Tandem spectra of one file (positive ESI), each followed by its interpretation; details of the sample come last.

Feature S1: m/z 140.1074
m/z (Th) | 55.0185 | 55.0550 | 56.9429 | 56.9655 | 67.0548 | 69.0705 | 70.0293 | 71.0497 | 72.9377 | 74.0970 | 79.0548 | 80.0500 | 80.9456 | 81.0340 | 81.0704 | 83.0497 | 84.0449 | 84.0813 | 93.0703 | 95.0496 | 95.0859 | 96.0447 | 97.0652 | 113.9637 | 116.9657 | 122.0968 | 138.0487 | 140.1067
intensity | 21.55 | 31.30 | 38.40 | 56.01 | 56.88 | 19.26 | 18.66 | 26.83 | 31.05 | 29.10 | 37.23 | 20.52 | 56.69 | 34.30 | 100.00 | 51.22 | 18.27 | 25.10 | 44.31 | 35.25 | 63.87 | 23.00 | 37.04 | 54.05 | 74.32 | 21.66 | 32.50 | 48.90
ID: Ion formula probably C8H14NO+. Confidence 0.78. Retention 136 s.
Assigned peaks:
- 55.0185: C3H3O+ (C5H11N lost)
- 55.0550: C4H7+ (C4H7NO lost)
- 67.0548: C5H7+ (C3H7NO lost)
- 69.0705: C5H9+ (C3H5NO lost)
- 70.0293: C3H4NO+ (C5H10 lost)
- 71.0497: C4H7O+ (C4H7N lost)
- 74.0970: C4H12N+ (C4H2O lost)
- 79.0548: C6H7+ (C2H7NO lost)
- 80.0500: C5H6N+ (C3H8O lost)
- 81.0340: C5H5O+ (C3H9N lost)
- 81.0704: C6H9+ (C2H5NO lost)
- 83.0497: C5H7O+ (C3H7N lost)
- 84.0449: C4H6NO+ (C4H8 lost)
- 84.0813: C5H10N+ (C3H4O lost)
- 93.0703: C7H9+ (CH5NO lost)
- 95.0496: C6H7O+ (C2H7N lost)
- 95.0859: C7H11+ (CH3NO lost)
- 96.0447: C5H6NO+ (C3H8 lost)
- 97.0652: C6H9O+ (C2H5N lost)
- 122.0968: C8H12N+ (H2O lost)
- 140.1067: C8H14NO+ precursor

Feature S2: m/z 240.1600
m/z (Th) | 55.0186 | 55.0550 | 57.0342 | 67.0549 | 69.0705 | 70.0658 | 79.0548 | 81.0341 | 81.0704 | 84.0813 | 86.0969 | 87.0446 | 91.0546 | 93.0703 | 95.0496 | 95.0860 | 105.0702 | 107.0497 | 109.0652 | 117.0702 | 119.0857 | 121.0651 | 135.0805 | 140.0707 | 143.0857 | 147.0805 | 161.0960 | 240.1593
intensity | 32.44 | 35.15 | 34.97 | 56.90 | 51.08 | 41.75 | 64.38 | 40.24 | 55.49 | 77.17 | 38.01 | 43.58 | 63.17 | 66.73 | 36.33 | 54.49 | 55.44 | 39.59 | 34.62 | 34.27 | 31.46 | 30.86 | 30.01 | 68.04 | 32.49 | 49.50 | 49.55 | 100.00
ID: Ion C13H22NO3+, likely [M+H]+ of C13H21NO3; structure open. Confidence 0.73. Retention 129 s.
Assigned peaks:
- 55.0186: C3H3O+
- 55.0550: C4H7+
- 57.0342: C3H5O+
- 67.0549: C5H7+
- 69.0705: C5H9+
- 70.0658: C4H8N+
- 79.0548: C6H7+
- 81.0341: C5H5O+
- 81.0704: C6H9+
- 84.0813: C5H10N+
- 86.0969: C5H12N+
- 87.0446: C4H7O2+
- 91.0546: C7H7+
- 93.0703: C7H9+
- 95.0496: C6H7O+
- 95.0860: C7H11+
- 105.0702: C8H9+
- 107.0497: C7H7O+
- 109.0652: C7H9O+
- 117.0702: C9H9+
- 119.0857: C9H11+
- 121.0651: C8H9O+
- 135.0805: C9H11O+
- 140.0707: C7H10NO2+
- 143.0857: C11H11+ (C2H11NO3 lost)
- 147.0805: C10H11O+ (C3H11NO2 lost)
- 161.0960: C11H13O+ (C2H9NO2 lost)
- 240.1593: C13H22NO3+ precursor

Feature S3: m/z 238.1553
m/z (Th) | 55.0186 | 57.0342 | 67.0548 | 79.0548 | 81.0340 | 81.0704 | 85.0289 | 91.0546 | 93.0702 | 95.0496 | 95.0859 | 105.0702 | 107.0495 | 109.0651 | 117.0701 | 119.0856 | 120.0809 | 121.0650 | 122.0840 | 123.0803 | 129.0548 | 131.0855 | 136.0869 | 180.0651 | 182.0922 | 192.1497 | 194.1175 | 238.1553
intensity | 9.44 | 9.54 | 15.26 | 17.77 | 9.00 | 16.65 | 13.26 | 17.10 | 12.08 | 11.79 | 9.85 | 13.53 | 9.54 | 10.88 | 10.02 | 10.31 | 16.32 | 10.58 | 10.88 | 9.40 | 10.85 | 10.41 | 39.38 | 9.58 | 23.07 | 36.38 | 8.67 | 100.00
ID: Mass differences fit CH2O2 to 192.1497. Fragments with one fitting formula: 136.0869 C7H10N3+, 131.0855 C10H11+, 120.0809 C8H10N+, 119.0856 C9H11+, 117.0701 C9H9+, 109.0651 C7H9O+, 107.0495 C7H7O+, 105.0702 C8H9+, 95.0859 C7H11+, 95.0496 C6H7O+, 93.0702 C7H9+, 91.0546 C7H7+, 85.0289 C4H5O2+, 81.0704 C6H9+, 81.0340 C5H5O+, 79.0548 C6H7+, 67.0548 C5H7+, 57.0342 C3H5O+, 55.0186 C3H3O+. Possible markers: 120.0809 (phenylalanine immonium), 91.0546 (benzyl or tropylium). Candidate ion formulas, none certain: C12H20N3O2+, score 0.49. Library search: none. Retention 139 s.

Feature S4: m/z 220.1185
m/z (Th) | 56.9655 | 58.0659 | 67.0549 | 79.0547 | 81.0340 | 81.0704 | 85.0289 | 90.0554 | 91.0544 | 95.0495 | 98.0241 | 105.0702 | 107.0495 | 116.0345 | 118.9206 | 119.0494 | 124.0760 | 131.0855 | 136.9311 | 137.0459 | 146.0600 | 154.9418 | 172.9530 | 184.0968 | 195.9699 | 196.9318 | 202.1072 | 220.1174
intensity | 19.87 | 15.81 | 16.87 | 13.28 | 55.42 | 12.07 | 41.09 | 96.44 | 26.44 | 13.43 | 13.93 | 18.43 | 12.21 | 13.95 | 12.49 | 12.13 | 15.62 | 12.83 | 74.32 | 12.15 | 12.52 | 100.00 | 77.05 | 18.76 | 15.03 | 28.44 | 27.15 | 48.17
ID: Ion formula C9H18NO5+; adduct and structure open. Confidence 0.98. Retention 122 s.
Assigned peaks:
- 58.0659: C3H8N+
- 67.0549: C5H7+
- 79.0547: C6H7+
- 81.0340: C5H5O+
- 81.0704: C6H9+
- 85.0289: C4H5O2+
- 90.0554: C3H8NO2+
- 91.0544: C7H7+
- 95.0495: C6H7O+
- 98.0241: C4H4NO2+
- 105.0702: C8H9+
- 107.0495: C7H7O+
- 116.0345: C4H6NO3+
- 119.0494: C8H7O+
- 124.0760: C7H10NO+ (C2H8O4 lost)
- 137.0459: C4H9O5+ (C5H9N lost)
- 184.0968: C9H14NO3+ (2 H2O lost)
- 202.1072: C9H16NO4+ (H2O lost)
- 220.1174: C9H18NO5+ precursor

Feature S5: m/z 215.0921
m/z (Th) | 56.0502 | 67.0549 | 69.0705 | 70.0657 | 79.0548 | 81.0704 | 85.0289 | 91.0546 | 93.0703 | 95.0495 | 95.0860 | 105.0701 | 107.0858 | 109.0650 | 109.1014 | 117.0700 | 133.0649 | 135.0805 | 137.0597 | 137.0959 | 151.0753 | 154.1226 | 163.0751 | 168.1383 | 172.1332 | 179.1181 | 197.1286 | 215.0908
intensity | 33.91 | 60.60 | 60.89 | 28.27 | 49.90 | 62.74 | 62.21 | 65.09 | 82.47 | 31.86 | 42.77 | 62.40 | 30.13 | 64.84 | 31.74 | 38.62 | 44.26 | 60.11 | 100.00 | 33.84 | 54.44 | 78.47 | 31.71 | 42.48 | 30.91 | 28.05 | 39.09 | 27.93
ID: Fragments with one fitting formula: 109.1014 C8H13+, 107.0858 C8H11+, 105.0701 C8H9+, 95.0860 C7H11+, 95.0495 C6H7O+, 93.0703 C7H9+, 91.0546 C7H7+, 85.0289 C4H5O2+, 81.0704 C6H9+, 79.0548 C6H7+, 70.0657 C4H8N+, 69.0705 C5H9+, 67.0549 C5H7+, 56.0502 C3H6N+. Possible markers: 91.0546 (benzyl or tropylium), 70.0657 (proline immonium). Formula: undetermined. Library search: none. Retention 133 s.

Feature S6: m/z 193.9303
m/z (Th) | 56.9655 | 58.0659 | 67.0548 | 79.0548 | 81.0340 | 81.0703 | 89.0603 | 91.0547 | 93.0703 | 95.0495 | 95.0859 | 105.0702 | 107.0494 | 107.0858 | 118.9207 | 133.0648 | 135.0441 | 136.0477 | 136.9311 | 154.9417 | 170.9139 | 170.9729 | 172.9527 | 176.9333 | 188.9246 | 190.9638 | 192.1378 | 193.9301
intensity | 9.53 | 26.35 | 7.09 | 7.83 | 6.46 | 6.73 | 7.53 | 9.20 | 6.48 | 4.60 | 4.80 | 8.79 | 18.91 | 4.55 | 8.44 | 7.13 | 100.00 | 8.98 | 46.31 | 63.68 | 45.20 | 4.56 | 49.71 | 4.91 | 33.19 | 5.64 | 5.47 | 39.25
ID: Formula: undetermined. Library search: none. Retention 113 s.

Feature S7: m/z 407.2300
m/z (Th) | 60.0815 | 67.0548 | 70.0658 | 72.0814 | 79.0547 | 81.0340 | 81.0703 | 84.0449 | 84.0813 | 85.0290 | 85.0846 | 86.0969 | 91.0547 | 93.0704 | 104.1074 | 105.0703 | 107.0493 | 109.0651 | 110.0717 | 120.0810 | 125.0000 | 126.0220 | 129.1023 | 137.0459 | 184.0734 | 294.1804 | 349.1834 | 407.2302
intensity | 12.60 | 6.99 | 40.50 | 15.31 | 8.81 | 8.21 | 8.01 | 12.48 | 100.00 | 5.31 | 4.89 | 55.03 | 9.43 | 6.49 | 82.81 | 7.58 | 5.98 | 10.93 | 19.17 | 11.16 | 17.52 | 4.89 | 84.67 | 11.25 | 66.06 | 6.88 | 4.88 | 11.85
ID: Fragments with one fitting formula: 120.0810 C8H10N+, 110.0717 C5H8N3+, 109.0651 C7H9O+, 105.0703 C8H9+, 104.1074 C5H14NO+, 93.0704 C7H9+, 91.0547 C7H7+, 86.0969 C5H12N+, 85.0290 C4H5O2+, 84.0813 C5H10N+, 84.0449 C4H6NO+, 81.0703 C6H9+, 81.0340 C5H5O+, 79.0547 C6H7+, 72.0814 C4H10N+, 70.0658 C4H8N+, 67.0548 C5H7+, 60.0815 C3H10N+. Possible markers: 110.0717 (histidine immonium), 104.1074 (choline), 84.0813 (lysine or pipecolate immonium). Formula: undetermined. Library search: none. Retention 130 s.

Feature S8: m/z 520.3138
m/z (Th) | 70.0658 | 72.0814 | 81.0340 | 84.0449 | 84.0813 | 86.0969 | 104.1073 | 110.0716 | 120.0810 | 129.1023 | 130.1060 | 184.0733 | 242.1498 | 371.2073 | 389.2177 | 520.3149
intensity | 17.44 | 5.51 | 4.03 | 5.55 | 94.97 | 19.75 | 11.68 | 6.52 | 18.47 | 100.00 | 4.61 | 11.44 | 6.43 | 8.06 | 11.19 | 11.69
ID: Fragments with one fitting formula: 120.0810 C8H10N+, 110.0716 C5H8N3+, 104.1073 C5H14NO+, 86.0969 C5H12N+, 84.0813 C5H10N+, 84.0449 C4H6NO+, 72.0814 C4H10N+, 70.0658 C4H8N+. Possible markers: 120.0810 (phenylalanine immonium), 84.0813 (lysine or pipecolate immonium), 70.0658 (proline immonium). Formula: undetermined. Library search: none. Retention 138 s.

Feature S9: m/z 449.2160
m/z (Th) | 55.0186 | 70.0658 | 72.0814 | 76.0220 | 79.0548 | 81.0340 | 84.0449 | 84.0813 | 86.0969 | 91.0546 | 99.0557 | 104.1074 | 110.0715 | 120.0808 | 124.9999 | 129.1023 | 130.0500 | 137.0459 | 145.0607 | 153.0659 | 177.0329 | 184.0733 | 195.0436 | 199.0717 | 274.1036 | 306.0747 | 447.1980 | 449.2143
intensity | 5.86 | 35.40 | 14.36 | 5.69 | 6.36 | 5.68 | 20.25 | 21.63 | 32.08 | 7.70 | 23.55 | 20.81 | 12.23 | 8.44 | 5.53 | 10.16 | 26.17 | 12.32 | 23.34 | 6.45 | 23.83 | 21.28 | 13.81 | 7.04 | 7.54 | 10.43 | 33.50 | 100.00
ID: Fragments with one fitting formula: 145.0607 C5H9N2O3+, 130.0500 C5H8NO3+, 120.0808 C8H10N+, 110.0715 C5H8N3+, 104.1074 C5H14NO+, 99.0557 C4H7N2O+, 91.0546 C7H7+, 86.0969 C5H12N+, 84.0813 C5H10N+, 84.0449 C4H6NO+, 81.0340 C5H5O+, 79.0548 C6H7+, 72.0814 C4H10N+, 70.0658 C4H8N+, 55.0186 C3H3O+. Possible markers: 120.0808 (phenylalanine immonium), 110.0715 (histidine immonium), 104.1074 (choline). Formula: undetermined. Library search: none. Retention 134 s.

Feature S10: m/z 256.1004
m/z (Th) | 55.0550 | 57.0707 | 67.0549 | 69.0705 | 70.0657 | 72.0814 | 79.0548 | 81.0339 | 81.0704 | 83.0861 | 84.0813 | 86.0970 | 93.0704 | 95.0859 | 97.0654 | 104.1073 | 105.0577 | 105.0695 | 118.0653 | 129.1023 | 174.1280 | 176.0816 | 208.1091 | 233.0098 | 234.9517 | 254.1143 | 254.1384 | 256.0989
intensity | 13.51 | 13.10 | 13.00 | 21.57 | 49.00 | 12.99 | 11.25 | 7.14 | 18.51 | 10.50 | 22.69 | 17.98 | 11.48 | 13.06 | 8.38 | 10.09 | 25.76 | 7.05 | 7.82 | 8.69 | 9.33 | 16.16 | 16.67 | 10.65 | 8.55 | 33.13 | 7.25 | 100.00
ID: Fragments with one fitting formula: 174.1280 C12H16N+, 118.0653 C8H8N+, 105.0695 C8H9+, 104.1073 C5H14NO+, 97.0654 C6H9O+, 95.0859 C7H11+, 93.0704 C7H9+, 86.0970 C5H12N+, 84.0813 C5H10N+, 83.0861 C6H11+, 81.0704 C6H9+, 81.0339 C5H5O+, 79.0548 C6H7+, 72.0814 C4H10N+, 70.0657 C4H8N+, 69.0705 C5H9+, 67.0549 C5H7+, 57.0707 C4H9+, 55.0550 C4H7+. Possible markers: 104.1073 (choline), 86.0970 (leucine or isoleucine immonium), 84.0813 (lysine or pipecolate immonium). Formula: undetermined. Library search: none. Retention 119 s.

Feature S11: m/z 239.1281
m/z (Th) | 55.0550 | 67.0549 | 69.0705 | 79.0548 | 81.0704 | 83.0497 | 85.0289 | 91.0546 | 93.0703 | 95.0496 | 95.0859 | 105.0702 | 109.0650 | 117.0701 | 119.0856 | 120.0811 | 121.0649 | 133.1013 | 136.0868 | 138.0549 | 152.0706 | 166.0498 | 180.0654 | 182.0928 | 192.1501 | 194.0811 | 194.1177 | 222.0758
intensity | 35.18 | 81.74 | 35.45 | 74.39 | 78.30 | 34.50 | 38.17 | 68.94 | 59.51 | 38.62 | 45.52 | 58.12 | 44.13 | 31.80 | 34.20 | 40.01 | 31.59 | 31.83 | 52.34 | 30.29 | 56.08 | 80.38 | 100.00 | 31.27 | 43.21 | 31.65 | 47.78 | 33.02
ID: Mass differences fit C6H10O4 to 93.0703. Fragments with one fitting formula: 136.0868 C7H10N3+, 133.1013 C10H13+, 120.0811 C8H10N+, 119.0856 C9H11+, 117.0701 C9H9+, 109.0650 C7H9O+, 105.0702 C8H9+, 95.0859 C7H11+, 95.0496 C6H7O+, 93.0703 C7H9+, 91.0546 C7H7+, 85.0289 C4H5O2+, 83.0497 C5H7O+, 81.0704 C6H9+, 79.0548 C6H7+, 69.0705 C5H9+, 67.0549 C5H7+, 55.0550 C4H7+. Possible markers: 120.0811 (phenylalanine immonium), 91.0546 (benzyl or tropylium). Formula: undetermined. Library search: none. Retention 140 s.

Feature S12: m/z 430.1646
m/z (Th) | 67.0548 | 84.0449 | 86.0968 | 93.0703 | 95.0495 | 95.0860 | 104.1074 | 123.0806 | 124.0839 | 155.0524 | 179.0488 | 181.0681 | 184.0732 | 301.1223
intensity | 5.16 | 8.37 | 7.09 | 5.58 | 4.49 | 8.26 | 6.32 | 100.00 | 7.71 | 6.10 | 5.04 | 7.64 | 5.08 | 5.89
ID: Fragments with one fitting formula: 104.1074 C5H14NO+, 95.0860 C7H11+, 93.0703 C7H9+, 86.0968 C5H12N+, 84.0449 C4H6NO+, 67.0548 C5H7+. Candidate ion formulas, none certain: C18H28N3O7S+, score 0.14. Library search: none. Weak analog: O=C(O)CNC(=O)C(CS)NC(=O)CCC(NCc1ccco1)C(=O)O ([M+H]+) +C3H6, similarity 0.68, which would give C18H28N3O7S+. Retention 140 s.

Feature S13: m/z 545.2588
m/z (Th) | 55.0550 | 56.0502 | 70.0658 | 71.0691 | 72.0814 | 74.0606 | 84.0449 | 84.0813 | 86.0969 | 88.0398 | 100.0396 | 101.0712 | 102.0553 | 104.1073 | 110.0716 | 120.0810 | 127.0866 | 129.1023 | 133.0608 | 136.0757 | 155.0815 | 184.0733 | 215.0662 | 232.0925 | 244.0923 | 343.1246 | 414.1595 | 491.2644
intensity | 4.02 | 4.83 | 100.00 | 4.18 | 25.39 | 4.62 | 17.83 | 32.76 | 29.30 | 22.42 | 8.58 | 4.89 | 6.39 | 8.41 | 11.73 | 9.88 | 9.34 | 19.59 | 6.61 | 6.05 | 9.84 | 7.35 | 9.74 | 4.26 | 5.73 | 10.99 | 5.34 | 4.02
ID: Fragments with one fitting formula: 120.0810 C8H10N+, 110.0716 C5H8N3+, 104.1073 C5H14NO+, 102.0553 C4H8NO2+, 100.0396 C4H6NO2+, 88.0398 C3H6NO2+, 86.0969 C5H12N+, 84.0813 C5H10N+, 84.0449 C4H6NO+, 72.0814 C4H10N+, 70.0658 C4H8N+. Possible markers: 84.0813 (lysine or pipecolate immonium), 84.0449 (glutamate or glutamine fragment), 70.0658 (proline immonium). Formula: undetermined. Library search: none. Retention 131 s.

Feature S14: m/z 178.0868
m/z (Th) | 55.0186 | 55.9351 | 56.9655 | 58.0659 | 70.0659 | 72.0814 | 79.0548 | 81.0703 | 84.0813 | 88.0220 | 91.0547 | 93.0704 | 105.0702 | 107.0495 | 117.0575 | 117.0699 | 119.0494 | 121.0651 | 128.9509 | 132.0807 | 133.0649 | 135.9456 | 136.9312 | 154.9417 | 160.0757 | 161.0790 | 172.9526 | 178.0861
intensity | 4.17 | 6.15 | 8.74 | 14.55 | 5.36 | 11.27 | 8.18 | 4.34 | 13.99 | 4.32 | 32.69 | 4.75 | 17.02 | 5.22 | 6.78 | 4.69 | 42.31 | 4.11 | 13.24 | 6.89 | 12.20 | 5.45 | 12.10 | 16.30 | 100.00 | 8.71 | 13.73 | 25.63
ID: Ion C10H12NO2+, likely [M+H]+ of C10H11NO2; structure open. Confidence 0.78. Retention 121 s.
Assigned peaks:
- 55.0186: C3H3O+
- 58.0659: C3H8N+
- 70.0659: C4H8N+
- 79.0548: C6H7+ (C4H5NO2 lost)
- 81.0703: C6H9+ (C4H3NO2 lost)
- 91.0547: C7H7+ (C3H5NO2 lost)
- 93.0704: C7H9+ (C3H3NO2 lost)
- 105.0702: C8H9+ (C2H3NO2 lost)
- 107.0495: C7H7O+ (C3H5NO lost)
- 117.0699: C9H9+ (CH3NO2 lost)
- 119.0494: C8H7O+ (C2H5NO lost)
- 121.0651: C8H9O+ (C2H3NO lost)
- 132.0807: C9H10N+ (CH2O2 lost)
- 133.0649: C9H9O+ (CH3NO lost)
- 160.0757: C10H10NO+ (H2O lost)
- 178.0861: C10H12NO2+ precursor

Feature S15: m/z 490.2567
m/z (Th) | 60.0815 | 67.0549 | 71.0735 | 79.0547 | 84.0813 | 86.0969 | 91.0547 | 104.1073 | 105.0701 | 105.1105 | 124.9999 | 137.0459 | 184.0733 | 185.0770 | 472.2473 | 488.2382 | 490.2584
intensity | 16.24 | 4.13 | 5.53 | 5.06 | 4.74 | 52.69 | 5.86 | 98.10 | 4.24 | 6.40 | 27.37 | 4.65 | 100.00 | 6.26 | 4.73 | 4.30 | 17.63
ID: Fragments with one fitting formula: 104.1073 C5H14NO+, 91.0547 C7H7+, 86.0969 C5H12N+, 79.0547 C6H7+, 60.0815 C3H10N+. Possible markers: 104.1073 (choline). Formula: undetermined. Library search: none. Retention 146 s.

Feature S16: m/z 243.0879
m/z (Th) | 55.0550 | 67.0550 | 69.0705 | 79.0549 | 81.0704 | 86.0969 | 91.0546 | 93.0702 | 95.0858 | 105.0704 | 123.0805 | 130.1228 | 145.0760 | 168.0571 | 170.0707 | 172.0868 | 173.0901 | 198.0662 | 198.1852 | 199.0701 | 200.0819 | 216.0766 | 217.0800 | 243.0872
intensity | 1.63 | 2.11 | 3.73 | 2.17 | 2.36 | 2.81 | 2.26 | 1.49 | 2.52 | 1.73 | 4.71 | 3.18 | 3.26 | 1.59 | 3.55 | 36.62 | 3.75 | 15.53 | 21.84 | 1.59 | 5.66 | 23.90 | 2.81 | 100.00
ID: Likely lumichrome, Cc1cc2nc3[nH]c(=O)[nH]c(=O)c3nc2cc1C (C12H10N4O2, [M+H]+). Confidence 0.89. Retention 140 s.
Chance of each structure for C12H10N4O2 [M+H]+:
- lumichrome, Cc1cc2nc3[nH]c(=O)[nH]c(=O)c3nc2cc1C, p=89%
- 6,9-dimethyl-1H-benzo[g]pteridine-2,4-dione, Cc1ccc(C)c2nc3c(=O)[nH]c(=O)[nH]c3nc12, p=4%
- none of these, p=7%
Assigned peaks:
- 55.0550: C4H7+
- 67.0550: C5H7+
- 79.0549: C6H7+
- 91.0546: C7H7+
- 105.0704: C8H9+
- 145.0760: C9H9N2+ (C3H2N2O2 lost)
- 168.0571: C10H6N3+ (C2H5NO2 lost)
- 172.0868: C10H10N3+ (C2HNO2 lost)
- 198.0662: C11H8N3O+ (CH3NO lost)
- 200.0819: C11H10N3O+ (HNCO lost)
- 216.0766: C11H10N3O2+ (HCN lost)
- 243.0872: C12H11N4O2+ precursor

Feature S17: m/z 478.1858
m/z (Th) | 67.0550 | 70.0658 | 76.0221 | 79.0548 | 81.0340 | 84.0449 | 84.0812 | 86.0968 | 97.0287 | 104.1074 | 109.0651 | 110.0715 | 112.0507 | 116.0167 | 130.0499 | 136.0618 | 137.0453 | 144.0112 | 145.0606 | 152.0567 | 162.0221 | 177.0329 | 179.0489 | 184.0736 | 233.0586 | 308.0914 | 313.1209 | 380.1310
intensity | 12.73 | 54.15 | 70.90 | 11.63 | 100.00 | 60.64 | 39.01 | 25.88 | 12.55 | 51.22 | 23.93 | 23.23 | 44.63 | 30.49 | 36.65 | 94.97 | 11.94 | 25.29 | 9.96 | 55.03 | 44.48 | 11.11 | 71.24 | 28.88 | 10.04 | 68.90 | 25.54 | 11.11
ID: Fragments with one fitting formula: 145.0606 C5H9N2O3+, 130.0499 C5H8NO3+, 112.0507 C4H6N3O+, 110.0715 C5H8N3+, 109.0651 C7H9O+, 104.1074 C5H14NO+, 97.0287 C5H5O2+, 86.0968 C5H12N+, 84.0812 C5H10N+, 84.0449 C4H6NO+, 81.0340 C5H5O+, 79.0548 C6H7+, 70.0658 C4H8N+, 67.0550 C5H7+. Possible markers: 110.0715 (histidine immonium), 104.1074 (choline), 84.0812 (lysine or pipecolate immonium). Formula: undetermined. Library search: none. Retention 115 s.

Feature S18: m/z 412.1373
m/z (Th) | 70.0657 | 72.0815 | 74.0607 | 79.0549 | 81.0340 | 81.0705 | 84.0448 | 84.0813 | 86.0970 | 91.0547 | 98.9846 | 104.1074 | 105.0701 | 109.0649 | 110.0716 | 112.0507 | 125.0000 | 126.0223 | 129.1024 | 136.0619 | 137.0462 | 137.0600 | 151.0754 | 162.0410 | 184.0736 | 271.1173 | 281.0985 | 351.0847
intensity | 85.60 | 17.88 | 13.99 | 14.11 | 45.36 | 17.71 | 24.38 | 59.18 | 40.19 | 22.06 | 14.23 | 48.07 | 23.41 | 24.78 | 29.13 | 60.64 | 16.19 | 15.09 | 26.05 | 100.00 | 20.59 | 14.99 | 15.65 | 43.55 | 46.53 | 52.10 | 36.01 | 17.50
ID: Fragments with one fitting formula: 137.0462 C5H5N4O+, 112.0507 C4H6N3O+, 110.0716 C5H8N3+, 105.0701 C8H9+, 104.1074 C5H14NO+, 91.0547 C7H7+, 86.0970 C5H12N+, 84.0813 C5H10N+, 84.0448 C4H6NO+, 81.0705 C6H9+, 81.0340 C5H5O+, 79.0549 C6H7+, 74.0607 C3H8NO+, 72.0815 C4H10N+, 70.0657 C4H8N+. Possible markers: 110.0716 (histidine immonium), 104.1074 (choline), 91.0547 (benzyl or tropylium). Formula: undetermined. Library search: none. Retention 117 s.

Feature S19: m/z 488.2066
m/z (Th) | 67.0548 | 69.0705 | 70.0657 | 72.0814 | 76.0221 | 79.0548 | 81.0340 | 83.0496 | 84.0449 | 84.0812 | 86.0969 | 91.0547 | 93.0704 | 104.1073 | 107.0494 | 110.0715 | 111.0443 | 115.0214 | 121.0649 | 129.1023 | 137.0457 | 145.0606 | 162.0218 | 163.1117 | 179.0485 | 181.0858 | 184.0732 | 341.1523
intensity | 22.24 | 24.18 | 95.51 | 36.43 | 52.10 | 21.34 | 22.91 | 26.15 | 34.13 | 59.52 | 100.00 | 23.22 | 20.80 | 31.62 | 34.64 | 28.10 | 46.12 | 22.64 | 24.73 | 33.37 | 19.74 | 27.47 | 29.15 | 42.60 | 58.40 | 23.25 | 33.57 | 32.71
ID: Fragments with one fitting formula: 145.0606 C5H9N2O3+, 110.0715 C5H8N3+, 107.0494 C7H7O+, 104.1073 C5H14NO+, 93.0704 C7H9+, 91.0547 C7H7+, 86.0969 C5H12N+, 84.0812 C5H10N+, 84.0449 C4H6NO+, 83.0496 C5H7O+, 81.0340 C5H5O+, 79.0548 C6H7+, 72.0814 C4H10N+, 70.0657 C4H8N+, 69.0705 C5H9+, 67.0548 C5H7+. Possible markers: 110.0715 (histidine immonium), 104.1073 (choline), 91.0547 (benzyl or tropylium). Formula: undetermined. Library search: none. Retention 138 s.

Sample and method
Organism: Mus musculus
MS platform: Q Exactive
Preparation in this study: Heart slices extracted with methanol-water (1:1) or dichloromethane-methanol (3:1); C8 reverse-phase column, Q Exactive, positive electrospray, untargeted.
Material: heart slices
Extract: methanol-water (1:1)
Method: C8 column, positive mode, Q Exactive
Latitude and longitude as deposited: 35.19 N, 97.44 W
Dataset: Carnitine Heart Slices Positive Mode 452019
